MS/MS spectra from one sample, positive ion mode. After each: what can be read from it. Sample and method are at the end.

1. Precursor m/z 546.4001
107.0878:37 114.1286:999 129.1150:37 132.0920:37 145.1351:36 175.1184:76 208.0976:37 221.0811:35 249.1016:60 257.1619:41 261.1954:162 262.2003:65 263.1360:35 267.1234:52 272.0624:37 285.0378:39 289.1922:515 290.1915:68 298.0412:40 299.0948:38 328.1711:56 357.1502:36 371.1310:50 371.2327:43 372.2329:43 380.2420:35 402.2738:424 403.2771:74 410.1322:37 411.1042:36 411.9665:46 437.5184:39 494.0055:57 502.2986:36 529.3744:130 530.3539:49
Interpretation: Losses from the precursor: NH3 to 529.3744. Small ions: 114.1286 C7H16N+. Formula: undetermined. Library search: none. Retention time: 4.1 min.

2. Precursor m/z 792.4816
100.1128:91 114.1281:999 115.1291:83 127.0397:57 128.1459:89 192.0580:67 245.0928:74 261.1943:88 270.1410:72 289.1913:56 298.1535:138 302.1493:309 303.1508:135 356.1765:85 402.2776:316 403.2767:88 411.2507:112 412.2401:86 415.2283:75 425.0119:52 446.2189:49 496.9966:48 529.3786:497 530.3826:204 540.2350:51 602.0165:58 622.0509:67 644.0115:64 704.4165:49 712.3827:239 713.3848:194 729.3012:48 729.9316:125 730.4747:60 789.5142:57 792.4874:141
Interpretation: Small ions: 127.0397 C6H7O3+, 114.1281 C7H16N+, 100.1128 C6H14N+. Formula: undetermined. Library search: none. Retention time: 4.8 min.

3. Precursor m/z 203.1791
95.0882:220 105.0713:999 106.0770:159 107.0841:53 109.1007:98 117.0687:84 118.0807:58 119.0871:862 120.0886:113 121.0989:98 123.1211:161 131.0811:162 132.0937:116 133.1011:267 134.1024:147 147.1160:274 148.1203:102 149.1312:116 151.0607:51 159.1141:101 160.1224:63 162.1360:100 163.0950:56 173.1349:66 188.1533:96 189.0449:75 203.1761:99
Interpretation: Ion formula C15H23+; adduct and structure open. A better scan would help confirm this. Retention time: 4.8 min.

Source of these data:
Organism: Trachymyrmex septentrionalis fungus garden with fungus
Instrument: maXis
Method: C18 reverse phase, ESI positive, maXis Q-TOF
Material: fungus garden
Strain: JKS1884
Extract: dichloromethane-methanol 2:1
Title: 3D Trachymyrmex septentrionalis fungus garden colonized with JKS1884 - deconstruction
